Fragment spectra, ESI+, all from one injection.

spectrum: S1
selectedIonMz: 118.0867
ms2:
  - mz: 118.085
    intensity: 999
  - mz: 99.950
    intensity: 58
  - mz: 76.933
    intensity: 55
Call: Composition C5H12NO2+; not identified further. A better scan would help confirm this. Eluted at 9.0 min.

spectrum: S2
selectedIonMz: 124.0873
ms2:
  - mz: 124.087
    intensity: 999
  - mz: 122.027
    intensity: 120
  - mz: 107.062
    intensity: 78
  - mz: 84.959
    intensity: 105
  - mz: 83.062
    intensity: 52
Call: Tentative composition C6H10N3+. A better scan would help confirm this. Eluted at 9.0 min.

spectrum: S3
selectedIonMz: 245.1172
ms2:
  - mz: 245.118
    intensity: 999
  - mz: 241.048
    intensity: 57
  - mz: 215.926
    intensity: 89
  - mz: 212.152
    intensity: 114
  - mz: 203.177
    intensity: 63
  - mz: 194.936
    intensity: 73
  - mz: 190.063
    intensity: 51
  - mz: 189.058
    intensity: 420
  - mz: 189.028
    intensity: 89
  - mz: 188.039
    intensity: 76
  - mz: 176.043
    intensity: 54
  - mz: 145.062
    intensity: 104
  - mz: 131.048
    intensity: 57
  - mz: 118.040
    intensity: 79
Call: C15H17O3+; most likely C15H16O3 as [M+H]+. No structure assigned. Eluted at 9.0 min.

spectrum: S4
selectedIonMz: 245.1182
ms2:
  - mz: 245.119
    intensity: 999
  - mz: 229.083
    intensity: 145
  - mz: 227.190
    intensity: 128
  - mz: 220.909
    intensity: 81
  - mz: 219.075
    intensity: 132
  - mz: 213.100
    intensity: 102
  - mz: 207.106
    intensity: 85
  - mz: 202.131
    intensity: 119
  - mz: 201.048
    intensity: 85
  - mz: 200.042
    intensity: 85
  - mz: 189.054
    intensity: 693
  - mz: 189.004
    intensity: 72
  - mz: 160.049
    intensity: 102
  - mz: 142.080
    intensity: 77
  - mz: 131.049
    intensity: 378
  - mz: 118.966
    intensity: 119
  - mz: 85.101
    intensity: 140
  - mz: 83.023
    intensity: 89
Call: Composition C15H17O3+; not identified further. Eluted at 9.0 min.

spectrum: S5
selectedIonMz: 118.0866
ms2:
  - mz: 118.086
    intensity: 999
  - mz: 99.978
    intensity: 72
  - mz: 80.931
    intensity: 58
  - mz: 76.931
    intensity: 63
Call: Composition C5H12NO2+; not identified further. Eluted at 9.0 min.

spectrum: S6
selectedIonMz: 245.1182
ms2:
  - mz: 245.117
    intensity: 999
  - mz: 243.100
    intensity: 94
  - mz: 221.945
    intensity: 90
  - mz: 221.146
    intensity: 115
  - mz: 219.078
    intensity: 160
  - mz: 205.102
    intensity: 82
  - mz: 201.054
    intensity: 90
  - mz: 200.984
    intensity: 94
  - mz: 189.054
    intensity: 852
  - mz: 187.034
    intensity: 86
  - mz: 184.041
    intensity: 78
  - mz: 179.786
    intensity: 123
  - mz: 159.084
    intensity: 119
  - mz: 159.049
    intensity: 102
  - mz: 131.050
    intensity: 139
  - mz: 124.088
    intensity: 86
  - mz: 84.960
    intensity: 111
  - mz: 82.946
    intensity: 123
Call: Tentatively Osthole, COc1ccc2ccc(=O)oc2c1CC=C(C)C (C15H16O3, [M+H]+). Eluted at 9.0 min.

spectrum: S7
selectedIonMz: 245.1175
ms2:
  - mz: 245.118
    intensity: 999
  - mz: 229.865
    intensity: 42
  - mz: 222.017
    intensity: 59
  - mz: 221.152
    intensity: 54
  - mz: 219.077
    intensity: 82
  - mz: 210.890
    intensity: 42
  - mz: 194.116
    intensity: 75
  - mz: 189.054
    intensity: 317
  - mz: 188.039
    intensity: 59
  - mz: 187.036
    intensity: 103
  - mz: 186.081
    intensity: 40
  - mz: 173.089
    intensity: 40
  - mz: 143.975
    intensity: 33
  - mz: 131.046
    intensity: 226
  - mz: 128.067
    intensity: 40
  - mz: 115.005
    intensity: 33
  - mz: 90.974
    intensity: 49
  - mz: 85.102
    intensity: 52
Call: [M+H]+ of C15H16O3: Osthole, COc1ccc2ccc(=O)oc2c1CC=C(C)C, or an isomer much like it. Eluted at 9.0 min.

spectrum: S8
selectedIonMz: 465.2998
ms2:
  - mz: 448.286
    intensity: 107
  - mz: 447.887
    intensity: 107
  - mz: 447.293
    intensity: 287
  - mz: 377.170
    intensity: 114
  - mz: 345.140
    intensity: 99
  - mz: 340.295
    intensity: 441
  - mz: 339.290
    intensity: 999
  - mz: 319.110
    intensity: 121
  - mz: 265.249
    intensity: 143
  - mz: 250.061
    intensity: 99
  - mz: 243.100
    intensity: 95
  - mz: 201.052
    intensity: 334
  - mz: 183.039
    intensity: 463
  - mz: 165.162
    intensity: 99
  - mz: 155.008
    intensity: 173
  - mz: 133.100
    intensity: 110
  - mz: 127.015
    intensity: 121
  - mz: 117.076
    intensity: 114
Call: Tentative composition C23H46O7P+. A better scan would help confirm this. Eluted at 9.0 min.

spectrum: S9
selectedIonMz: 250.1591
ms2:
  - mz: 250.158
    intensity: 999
    ann: "C18H20N+ precursor"
  - mz: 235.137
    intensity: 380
    ann: "C17H17N+•"
  - mz: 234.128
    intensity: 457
    ann: "C17H16N+"
  - mz: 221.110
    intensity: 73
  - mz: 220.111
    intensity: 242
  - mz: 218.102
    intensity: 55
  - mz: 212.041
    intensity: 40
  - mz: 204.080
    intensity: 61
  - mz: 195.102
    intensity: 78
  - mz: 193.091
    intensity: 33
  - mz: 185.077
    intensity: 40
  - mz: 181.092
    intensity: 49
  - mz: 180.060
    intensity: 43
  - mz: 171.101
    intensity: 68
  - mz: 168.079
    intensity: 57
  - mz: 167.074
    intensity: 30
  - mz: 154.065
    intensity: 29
    ann: "C11H8N+"
  - mz: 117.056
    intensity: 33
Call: C18H20N+; most likely C18H19N as [M+H]+. No structure assigned. Confidence 0.81. Eluted at 9.1 min.

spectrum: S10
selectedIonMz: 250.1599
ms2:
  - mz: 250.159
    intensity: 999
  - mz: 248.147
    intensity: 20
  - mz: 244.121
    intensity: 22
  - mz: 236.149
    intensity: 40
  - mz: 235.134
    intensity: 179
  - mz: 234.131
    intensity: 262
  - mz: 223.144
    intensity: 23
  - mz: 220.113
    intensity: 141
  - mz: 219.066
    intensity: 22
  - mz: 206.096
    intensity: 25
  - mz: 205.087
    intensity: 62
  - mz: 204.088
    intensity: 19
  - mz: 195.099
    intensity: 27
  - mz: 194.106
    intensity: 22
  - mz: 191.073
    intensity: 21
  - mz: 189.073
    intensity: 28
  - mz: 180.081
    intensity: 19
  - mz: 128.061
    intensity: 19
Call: Tentative composition C18H20N+. Eluted at 9.1 min.

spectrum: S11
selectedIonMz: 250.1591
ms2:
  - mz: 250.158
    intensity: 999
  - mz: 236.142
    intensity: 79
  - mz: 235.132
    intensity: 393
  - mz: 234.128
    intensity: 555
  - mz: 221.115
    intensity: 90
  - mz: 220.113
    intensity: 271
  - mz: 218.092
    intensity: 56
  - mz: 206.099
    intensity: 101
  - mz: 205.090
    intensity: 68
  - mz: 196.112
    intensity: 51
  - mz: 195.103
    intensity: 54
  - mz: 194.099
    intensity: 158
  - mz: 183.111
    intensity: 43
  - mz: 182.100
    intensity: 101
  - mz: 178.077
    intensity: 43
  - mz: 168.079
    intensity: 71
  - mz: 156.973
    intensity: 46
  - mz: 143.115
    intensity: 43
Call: Composition C18H20N+; not identified further. A better scan would help confirm this. Eluted at 9.1 min.

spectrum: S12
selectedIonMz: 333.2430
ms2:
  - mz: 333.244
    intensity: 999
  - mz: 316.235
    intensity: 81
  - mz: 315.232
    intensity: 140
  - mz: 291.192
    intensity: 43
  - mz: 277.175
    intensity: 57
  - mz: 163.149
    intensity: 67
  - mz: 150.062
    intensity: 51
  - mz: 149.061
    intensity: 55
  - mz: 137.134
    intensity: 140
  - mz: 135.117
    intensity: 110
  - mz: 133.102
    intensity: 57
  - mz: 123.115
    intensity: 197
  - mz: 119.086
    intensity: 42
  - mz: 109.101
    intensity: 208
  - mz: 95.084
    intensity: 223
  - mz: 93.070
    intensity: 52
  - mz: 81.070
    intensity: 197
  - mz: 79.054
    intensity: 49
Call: Composition C21H33O3+; not identified further. Eluted at 9.1 min.

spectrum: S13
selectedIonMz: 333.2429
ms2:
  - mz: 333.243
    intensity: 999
    ann: "C21H33O3+ precursor"
  - mz: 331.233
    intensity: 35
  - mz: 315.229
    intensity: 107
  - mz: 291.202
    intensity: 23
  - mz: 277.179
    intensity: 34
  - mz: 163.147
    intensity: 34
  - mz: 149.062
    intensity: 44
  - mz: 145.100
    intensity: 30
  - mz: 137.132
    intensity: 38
    ann: "C10H17+"
  - mz: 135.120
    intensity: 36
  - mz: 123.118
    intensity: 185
    ann: "C9H15+"
  - mz: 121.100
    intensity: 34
    ann: "C9H13+"
  - mz: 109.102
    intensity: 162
    ann: "C8H13+"
  - mz: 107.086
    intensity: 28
    ann: "C8H11+"
  - mz: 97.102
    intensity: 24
    ann: "C7H13+"
  - mz: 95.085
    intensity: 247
    ann: "C7H11+"
  - mz: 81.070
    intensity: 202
    ann: "C6H9+"
  - mz: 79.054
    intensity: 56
    ann: "C6H7+"
Call: C21H33O3+; most likely C21H32O3 as [M+H]+. No structure assigned. Confidence 0.72. Eluted at 9.2 min.

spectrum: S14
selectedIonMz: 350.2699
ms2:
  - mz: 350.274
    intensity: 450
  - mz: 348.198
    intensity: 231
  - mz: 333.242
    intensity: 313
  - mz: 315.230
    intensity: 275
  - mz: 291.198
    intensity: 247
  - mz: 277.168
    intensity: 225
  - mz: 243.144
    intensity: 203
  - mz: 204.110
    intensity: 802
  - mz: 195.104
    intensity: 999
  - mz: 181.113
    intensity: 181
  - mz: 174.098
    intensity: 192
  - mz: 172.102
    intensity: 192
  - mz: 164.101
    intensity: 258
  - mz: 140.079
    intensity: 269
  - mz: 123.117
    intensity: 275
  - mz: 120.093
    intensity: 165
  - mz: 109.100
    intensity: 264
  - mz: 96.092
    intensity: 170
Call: Composition C21H36NO3+; not identified further. Some main peaks are unassigned, so the spectrum may be mixed. Eluted at 9.2 min.

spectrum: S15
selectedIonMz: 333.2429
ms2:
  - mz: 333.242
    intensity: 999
    ann: "C21H33O3+ precursor"
  - mz: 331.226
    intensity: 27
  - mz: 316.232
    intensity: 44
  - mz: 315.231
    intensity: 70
    ann: "C21H31O2+"
  - mz: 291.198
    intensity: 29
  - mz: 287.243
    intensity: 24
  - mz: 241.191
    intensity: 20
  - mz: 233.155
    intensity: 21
    ann: "C15H21O2+"
  - mz: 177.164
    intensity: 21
    ann: "C13H21+"
  - mz: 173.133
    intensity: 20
    ann: "C13H17+"
  - mz: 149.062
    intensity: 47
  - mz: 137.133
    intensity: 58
    ann: "C10H17+"
  - mz: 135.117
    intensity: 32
    ann: "C10H15+"
  - mz: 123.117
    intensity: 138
    ann: "C9H15+"
  - mz: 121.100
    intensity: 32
    ann: "C9H13+"
  - mz: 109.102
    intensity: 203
    ann: "C8H13+"
  - mz: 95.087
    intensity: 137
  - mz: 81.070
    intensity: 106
    ann: "C6H9+"
Call: C21H33O3+; most likely C21H32O3 as [M+H]+. No structure assigned. Confidence 0.72. Eluted at 9.2 min.

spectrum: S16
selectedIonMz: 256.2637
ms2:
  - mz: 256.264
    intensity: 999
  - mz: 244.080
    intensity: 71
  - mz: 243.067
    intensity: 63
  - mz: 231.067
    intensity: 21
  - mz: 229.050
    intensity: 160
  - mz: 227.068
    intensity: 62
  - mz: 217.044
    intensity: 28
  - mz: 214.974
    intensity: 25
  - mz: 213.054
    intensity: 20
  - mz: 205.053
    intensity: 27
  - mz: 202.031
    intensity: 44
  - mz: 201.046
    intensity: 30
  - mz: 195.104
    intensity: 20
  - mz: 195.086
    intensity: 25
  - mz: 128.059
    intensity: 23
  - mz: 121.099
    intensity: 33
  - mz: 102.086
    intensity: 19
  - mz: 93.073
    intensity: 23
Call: Composition C16H34NO+; not identified further. A better scan would help confirm this. Eluted at 9.2 min.

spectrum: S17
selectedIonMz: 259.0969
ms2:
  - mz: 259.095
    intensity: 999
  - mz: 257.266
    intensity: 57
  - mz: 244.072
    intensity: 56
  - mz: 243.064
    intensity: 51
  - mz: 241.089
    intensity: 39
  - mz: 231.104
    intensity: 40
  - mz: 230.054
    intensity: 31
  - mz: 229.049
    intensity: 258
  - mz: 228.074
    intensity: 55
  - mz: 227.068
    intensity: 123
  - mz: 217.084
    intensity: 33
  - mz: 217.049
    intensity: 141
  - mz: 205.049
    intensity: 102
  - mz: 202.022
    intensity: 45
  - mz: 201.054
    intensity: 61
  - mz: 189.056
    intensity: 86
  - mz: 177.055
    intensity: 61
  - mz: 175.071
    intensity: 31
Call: Composition C15H15O4+; not identified further. A better scan would help confirm this. Eluted at 9.2 min.

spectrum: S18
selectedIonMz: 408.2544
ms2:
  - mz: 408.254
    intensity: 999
    ann: "C26H34NO3+ precursor"
  - mz: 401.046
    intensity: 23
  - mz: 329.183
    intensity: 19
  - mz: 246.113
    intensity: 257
    ann: "C14H16NO3+"
  - mz: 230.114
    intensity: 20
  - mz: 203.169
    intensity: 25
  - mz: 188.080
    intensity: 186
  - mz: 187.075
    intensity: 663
    ann: "C12H11O2+"
  - mz: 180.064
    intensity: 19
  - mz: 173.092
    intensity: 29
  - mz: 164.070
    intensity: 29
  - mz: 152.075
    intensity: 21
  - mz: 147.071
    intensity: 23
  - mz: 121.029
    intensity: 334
    ann: "C7H5O2+"
  - mz: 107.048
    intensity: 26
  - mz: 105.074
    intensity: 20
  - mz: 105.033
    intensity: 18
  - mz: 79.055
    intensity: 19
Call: Tentative composition C26H34NO3+. A better scan would help confirm this. Confidence 0.77. Eluted at 9.2 min.

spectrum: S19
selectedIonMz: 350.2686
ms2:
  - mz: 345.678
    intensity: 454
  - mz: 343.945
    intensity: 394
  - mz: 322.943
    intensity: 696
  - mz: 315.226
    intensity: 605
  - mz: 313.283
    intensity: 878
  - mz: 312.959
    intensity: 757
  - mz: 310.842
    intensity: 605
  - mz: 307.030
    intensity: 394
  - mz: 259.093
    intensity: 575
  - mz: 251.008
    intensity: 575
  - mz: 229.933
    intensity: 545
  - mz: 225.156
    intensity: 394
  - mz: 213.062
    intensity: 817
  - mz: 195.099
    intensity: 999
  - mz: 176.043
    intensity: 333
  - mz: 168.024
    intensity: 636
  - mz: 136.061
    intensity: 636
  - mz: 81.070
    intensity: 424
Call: Tentative composition C21H36NO3+. A better scan would help confirm this. Eluted at 9.2 min.

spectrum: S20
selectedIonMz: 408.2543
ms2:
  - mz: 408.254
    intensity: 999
    ann: "C26H34NO3+ precursor"
  - mz: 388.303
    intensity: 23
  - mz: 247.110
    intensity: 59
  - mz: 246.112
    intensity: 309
    ann: "C14H16NO3+"
  - mz: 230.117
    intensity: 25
    ann: "C14H16NO2+"
  - mz: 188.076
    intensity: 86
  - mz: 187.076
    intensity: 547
    ann: "C12H11O2+"
  - mz: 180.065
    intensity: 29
    ann: "C9H10NO3+"
  - mz: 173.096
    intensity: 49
    ann: "C12H13O+"
  - mz: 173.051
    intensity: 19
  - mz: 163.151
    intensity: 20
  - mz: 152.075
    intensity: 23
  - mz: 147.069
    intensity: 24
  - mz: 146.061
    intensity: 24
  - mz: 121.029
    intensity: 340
    ann: "C7H5O2+"
  - mz: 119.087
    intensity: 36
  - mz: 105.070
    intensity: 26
    ann: "C8H9+"
  - mz: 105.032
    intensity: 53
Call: Tentative composition C26H34NO3+. A better scan would help confirm this. Confidence 0.77. Eluted at 9.2 min.

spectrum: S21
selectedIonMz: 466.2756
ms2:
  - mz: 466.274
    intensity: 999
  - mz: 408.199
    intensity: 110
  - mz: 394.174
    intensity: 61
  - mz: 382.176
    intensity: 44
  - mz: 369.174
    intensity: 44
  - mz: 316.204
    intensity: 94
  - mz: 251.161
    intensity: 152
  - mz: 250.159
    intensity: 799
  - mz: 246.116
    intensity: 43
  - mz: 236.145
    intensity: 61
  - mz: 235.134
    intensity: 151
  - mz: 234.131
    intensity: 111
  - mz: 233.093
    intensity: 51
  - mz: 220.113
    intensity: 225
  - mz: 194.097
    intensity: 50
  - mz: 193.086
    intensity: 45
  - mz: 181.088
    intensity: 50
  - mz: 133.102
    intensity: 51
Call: Low-mass fragments fit 133.102 C10H13+. No confident formula. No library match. Eluted at 9.2 min.

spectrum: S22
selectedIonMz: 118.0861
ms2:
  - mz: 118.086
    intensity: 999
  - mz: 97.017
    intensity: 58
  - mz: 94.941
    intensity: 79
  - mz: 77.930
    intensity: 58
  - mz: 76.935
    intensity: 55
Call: Composition C5H12NO2+; not identified further. A better scan would help confirm this. Eluted at 9.2 min.

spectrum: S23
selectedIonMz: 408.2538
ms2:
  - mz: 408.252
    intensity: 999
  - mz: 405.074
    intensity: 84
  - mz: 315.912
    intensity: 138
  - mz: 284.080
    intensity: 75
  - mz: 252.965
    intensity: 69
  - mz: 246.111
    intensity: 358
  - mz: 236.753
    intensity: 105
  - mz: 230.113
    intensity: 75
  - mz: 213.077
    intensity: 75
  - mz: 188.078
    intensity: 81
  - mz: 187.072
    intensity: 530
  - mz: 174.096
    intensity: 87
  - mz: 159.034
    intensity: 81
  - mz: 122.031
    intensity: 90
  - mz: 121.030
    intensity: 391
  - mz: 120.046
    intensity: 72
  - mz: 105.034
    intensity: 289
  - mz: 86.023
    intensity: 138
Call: Tentative composition C26H34NO3+. A better scan would help confirm this. Eluted at 9.3 min.

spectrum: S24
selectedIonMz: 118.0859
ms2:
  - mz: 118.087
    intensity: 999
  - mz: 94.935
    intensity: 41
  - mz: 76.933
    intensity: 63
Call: Tentative composition C5H12NO2+. A better scan would help confirm this. Eluted at 9.3 min.

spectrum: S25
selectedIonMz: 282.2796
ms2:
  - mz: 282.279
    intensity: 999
    ann: "C18H36NO+ precursor"
  - mz: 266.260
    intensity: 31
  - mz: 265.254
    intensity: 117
    ann: "C18H33O+"
  - mz: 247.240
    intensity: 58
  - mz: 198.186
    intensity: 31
    ann: "C12H24NO+"
  - mz: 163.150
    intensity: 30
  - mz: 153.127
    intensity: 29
    ann: "C10H17O+"
  - mz: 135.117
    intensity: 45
    ann: "C10H15+"
  - mz: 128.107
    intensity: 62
    ann: "C7H14NO+"
  - mz: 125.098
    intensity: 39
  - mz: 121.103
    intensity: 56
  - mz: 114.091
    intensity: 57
    ann: "C6H12NO+"
  - mz: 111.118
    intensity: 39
    ann: "C8H15+"
  - mz: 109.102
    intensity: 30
    ann: "C8H13+"
  - mz: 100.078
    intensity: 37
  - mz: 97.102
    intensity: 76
    ann: "C7H13+"
  - mz: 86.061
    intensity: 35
    ann: "C4H8NO+"
  - mz: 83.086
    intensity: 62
    ann: "C6H11+"
Call: A weak lead: FA 18:1 amide, C18H35NO, [M+H]+. Confidence 0.50. Eluted at 9.4 min.

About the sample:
Species: Citrus sinensis
Acquired on: maXis 4G
Preparation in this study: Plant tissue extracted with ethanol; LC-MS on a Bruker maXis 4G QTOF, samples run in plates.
Genotype: rootstock: Swingle
Strain: Valencia
Health: Unclassified
Hlb disease rating: 2.5
Material: Roots
Data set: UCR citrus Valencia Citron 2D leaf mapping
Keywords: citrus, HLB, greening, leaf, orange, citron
